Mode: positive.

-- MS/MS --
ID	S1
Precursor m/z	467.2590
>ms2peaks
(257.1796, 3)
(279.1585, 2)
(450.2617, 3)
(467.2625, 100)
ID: C23H40NaO8+; most likely C23H40O8 as [M+Na]+. No structure assigned. This ion alone may not settle the call. tR 6.0 min.
Assigned peaks: m/z 279.1585 C14H24NaO4+; m/z 467.2625 C23H40NaO8+ (precursor)

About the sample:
Sample origin: Homo sapiens
MS platform: maXis
Preparation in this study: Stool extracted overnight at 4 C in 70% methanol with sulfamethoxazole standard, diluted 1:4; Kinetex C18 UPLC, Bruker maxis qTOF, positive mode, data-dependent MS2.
This injection: material: blood serum; clinical group: inflammatory bowel disease
Dataset: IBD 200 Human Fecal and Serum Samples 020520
Tags: human, fecal, IBD
